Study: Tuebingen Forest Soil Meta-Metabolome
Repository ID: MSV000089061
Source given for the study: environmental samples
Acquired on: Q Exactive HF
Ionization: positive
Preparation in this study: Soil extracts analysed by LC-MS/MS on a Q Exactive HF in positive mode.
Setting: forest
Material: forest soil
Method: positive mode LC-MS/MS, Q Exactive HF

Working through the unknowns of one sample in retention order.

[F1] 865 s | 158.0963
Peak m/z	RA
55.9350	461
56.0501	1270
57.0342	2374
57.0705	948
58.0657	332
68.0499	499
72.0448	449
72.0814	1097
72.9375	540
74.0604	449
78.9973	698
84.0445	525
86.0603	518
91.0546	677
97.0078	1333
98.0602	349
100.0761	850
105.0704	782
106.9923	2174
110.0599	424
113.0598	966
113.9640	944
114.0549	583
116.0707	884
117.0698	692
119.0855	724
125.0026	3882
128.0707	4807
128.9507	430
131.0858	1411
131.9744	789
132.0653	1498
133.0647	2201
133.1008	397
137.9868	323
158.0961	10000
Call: Precursor loses HCN to 131.0858. By mass alone: 131.0858 C10H11+, 117.0698 C9H9+, 105.0704 C8H9+, 91.0546 C7H7+, 68.0499 C4H6N+, 58.0657 C3H8N+.

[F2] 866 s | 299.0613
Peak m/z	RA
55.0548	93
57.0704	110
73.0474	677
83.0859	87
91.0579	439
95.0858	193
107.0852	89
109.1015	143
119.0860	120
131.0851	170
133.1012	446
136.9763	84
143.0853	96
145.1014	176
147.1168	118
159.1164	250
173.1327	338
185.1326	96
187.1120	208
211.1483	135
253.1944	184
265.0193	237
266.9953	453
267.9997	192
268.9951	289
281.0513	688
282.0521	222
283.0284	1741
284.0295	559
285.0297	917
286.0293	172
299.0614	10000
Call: Likely metal adduct ion. This scan alone may not settle the call. (p = 0.73)

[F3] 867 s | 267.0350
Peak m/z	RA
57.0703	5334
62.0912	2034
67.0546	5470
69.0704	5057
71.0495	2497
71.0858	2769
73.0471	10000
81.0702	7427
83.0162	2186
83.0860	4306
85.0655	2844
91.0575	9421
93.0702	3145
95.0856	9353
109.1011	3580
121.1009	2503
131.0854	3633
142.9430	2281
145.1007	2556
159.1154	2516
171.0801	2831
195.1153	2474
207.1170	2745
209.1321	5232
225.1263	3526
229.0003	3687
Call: By mass alone: 57.0703 C4H9+.

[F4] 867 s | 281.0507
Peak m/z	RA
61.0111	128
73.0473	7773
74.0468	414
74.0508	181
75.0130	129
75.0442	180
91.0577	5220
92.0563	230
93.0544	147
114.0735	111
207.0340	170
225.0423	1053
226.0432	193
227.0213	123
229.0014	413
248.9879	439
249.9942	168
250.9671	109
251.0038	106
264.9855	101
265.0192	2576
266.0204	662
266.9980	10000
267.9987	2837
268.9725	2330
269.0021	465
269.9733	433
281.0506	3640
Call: Likely siloxane background ion. (p = 0.95)

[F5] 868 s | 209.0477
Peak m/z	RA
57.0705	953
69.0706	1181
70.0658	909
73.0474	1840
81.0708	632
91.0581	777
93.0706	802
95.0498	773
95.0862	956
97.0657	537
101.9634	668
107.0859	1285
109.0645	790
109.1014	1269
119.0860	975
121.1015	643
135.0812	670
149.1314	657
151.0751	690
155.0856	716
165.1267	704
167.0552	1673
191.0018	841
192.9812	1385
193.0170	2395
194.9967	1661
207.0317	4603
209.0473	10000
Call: Likely siloxane background ion. This scan alone may not settle the call. (p = 0.93)

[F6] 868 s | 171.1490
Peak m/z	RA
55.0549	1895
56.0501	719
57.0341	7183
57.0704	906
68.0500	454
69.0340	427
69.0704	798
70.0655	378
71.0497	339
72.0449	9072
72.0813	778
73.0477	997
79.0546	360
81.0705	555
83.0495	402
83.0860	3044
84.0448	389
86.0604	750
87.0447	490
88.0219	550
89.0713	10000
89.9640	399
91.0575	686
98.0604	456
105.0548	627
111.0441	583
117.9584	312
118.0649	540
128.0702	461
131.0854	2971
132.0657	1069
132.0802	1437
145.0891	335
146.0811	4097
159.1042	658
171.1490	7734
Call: C9H19N2O+; most likely C9H18N2O as [M+H]+. No structure assigned. (p = 0.75).
Peak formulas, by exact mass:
  m/z 171.1490 C9H19N2O+ precursor
  m/z 98.0604 C5H8NO+ (C4H11N lost)
  m/z 89.0713 C3H9N2O+ (C6H10 lost)
  m/z 86.0604 C4H8NO+ (C5H11N lost)
  m/z 83.0860 C6H11+ (C3H8N2O lost)
  m/z 83.0495 C5H7O+ (C4H12N2 lost)
  m/z 81.0705 C6H9+ (C3H10N2O lost)
  m/z 72.0813 C4H10N+ (C5H9NO lost)
  m/z 72.0449 C3H6NO+ (C6H13N lost)
  m/z 69.0704 C5H9+ (C4H10N2O lost)
  m/z 69.0340 C4H5O+ (C5H14N2 lost)
  m/z 68.0500 C4H6N+ (C5H13NO lost)
  m/z 57.0704 C4H9+ (C5H10N2O lost)
  m/z 57.0341 C3H5O+ (C6H14N2 lost)
  m/z 56.0501 C3H6N+ (C6H13NO lost)
  m/z 55.0549 C4H7+ (C5H12N2O lost)

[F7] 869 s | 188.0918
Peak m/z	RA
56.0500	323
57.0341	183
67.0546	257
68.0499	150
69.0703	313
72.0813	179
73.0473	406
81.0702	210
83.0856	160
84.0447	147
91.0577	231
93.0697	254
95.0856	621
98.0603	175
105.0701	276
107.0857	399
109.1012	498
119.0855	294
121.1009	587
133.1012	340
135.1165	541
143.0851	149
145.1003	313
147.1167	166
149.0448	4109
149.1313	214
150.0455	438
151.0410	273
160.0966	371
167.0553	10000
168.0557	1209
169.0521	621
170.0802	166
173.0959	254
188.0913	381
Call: Likely siloxane background ion. (p = 0.95)

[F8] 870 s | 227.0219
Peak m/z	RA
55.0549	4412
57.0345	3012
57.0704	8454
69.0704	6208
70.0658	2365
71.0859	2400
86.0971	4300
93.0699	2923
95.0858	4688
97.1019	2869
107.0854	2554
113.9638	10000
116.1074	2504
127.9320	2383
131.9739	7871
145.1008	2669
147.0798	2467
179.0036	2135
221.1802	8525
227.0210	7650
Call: By mass alone: 71.0859 C5H11+, 69.0704 C5H9+, 57.0704 C4H9+.

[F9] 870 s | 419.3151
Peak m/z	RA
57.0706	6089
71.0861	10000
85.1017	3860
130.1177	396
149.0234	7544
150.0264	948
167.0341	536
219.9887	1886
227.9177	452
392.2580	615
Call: C26H43O4+; most likely C26H42O4 as [M+H]+. No structure assigned. Class: Benzene and substituted derivatives. (p = 0.97).
Peak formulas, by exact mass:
  m/z 167.0341 C8H7O4+
  m/z 149.0234 C8H5O3+
  m/z 85.1017 C6H13+
  m/z 71.0861 C5H11+
  m/z 57.0706 C4H9+
Ranked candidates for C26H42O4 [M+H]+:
  Diisononyl phthalate, CC(C)CCCCCCOC(=O)c1ccccc1C(=O)OCCCCCCC(C)C 0.30
  Bis(3,5,5-trimethylhexyl) phthalate, CC(CCOC(=O)c1ccccc1C(=O)OCCC(C)CC(C)(C)C)CC(C)(C)C 0.05
  bis(2,4-dimethylheptyl) benzene-1,2-dicarboxylate, CCCC(C)CC(C)COC(=O)c1ccccc1C(=O)OCC(C)CC(C)CCC 0.03
  something else 0.62

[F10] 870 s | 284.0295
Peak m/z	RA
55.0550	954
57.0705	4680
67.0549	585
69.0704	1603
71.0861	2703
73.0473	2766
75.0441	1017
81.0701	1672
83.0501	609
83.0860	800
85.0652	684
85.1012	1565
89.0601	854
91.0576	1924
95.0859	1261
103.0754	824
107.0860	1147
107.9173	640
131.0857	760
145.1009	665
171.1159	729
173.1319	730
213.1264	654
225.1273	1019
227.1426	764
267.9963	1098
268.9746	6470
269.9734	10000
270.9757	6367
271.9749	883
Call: By mass alone: 83.0860 C6H11+, 81.0701 C6H9+, 75.0441 C3H7O2+, 71.0861 C5H11+, 69.0704 C5H9+.

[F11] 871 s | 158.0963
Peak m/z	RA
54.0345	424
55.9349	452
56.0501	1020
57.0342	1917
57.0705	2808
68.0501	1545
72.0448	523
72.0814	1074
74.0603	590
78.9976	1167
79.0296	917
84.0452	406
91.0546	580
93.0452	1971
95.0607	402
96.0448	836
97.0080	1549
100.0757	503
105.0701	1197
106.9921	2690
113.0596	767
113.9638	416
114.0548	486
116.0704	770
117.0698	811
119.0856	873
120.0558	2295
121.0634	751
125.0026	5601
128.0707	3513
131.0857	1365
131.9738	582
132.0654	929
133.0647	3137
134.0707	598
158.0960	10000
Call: Precursor loses HCN to 131.0857. By mass alone: 131.0857 C10H11+, 117.0698 C9H9+, 105.0701 C8H9+, 91.0546 C7H7+, 68.0501 C4H6N+, 56.0501 C3H6N+.

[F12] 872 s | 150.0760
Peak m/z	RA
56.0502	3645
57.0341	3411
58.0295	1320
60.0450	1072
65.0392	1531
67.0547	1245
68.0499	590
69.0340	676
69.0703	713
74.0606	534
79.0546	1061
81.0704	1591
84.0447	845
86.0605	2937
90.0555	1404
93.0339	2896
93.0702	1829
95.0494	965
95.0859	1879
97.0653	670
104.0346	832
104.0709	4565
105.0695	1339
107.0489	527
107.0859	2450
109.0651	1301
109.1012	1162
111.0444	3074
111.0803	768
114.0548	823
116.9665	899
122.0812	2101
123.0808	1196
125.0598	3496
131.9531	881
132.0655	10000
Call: C5H12NO4+; most likely C5H11NO4 as [M+H]+. No structure assigned. This scan alone may not settle the call. (p = 0.87).
Peak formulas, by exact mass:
  m/z 132.0655 C5H10NO3+ (H2O lost)
  m/z 122.0812 C4H12NO3+ (CO lost)
  m/z 114.0548 C5H8NO2+ (2 H2O lost)
  m/z 104.0709 C4H10NO2+ (CH2O2 lost)
  m/z 104.0346 C3H6NO3+ (C2H6O lost)
  m/z 90.0555 C3H8NO2+ (C2H4O2 lost)
  m/z 86.0605 C4H8NO+ (CH2O2 + H2O lost)
  m/z 84.0447 C4H6NO+ (CH6O3 lost)
  m/z 74.0606 C3H8NO+ (C2H4O3 lost)
  m/z 69.0340 C4H5O+ (CH7NO3 lost)
  m/z 68.0499 C4H6N+ (CH6O4 lost)
  m/z 60.0450 C2H6NO+ (C3H6O3 lost)
  m/z 58.0295 C2H4NO+ (C3H8O3 lost)
  m/z 57.0341 C3H5O+ (C2H7NO3 lost)
  m/z 56.0502 C3H6N+ (C2H6O4 lost)

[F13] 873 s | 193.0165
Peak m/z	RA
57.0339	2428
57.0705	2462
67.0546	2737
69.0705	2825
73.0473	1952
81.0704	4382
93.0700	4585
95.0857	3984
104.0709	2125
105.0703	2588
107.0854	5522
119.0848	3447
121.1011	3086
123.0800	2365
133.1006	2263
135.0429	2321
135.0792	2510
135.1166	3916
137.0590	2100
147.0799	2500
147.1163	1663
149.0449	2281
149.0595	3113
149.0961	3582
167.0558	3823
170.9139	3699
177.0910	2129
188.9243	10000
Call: By mass alone: 69.0705 C5H9+, 67.0546 C5H7+, 57.0705 C4H9+, 57.0339 C3H5O+.

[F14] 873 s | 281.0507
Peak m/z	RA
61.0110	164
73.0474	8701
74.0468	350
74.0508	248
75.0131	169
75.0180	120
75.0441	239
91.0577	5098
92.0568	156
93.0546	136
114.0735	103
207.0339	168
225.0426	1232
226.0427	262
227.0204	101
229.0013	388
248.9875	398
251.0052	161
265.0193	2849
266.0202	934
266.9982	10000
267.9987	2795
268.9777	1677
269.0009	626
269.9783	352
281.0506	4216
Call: Likely siloxane background ion. (p = 0.95)

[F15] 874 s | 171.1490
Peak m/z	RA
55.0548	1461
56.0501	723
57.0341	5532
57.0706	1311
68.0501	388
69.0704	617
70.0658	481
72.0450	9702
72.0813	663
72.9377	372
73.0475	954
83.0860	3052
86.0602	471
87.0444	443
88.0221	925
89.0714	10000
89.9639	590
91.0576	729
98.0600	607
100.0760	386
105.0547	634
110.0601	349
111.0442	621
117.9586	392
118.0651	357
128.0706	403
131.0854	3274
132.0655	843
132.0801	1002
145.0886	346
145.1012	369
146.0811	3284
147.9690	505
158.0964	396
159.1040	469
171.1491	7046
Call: C9H19N2O+; most likely C9H18N2O as [M+H]+. No structure assigned. (p = 0.75).
Peak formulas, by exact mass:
  m/z 171.1491 C9H19N2O+ precursor
  m/z 98.0600 C5H8NO+ (C4H11N lost)
  m/z 89.0714 C3H9N2O+ (C6H10 lost)
  m/z 86.0602 C4H8NO+ (C5H11N lost)
  m/z 83.0860 C6H11+ (C3H8N2O lost)
  m/z 72.0813 C4H10N+ (C5H9NO lost)
  m/z 72.0450 C3H6NO+ (C6H13N lost)
  m/z 70.0658 C4H8N+ (C5H11NO lost)
  m/z 69.0704 C5H9+ (C4H10N2O lost)
  m/z 57.0706 C4H9+ (C5H10N2O lost)
  m/z 57.0341 C3H5O+ (C6H14N2 lost)
  m/z 56.0501 C3H6N+ (C6H13NO lost)
  m/z 55.0548 C4H7+ (C5H12N2O lost)

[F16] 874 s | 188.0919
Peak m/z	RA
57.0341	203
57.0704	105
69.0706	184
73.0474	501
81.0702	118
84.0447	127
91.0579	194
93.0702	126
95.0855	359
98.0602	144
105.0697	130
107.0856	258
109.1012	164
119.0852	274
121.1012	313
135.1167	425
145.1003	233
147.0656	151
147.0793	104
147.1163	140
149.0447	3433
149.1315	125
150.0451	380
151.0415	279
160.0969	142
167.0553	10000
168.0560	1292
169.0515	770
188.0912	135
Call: Likely siloxane background ion. (p = 0.95)
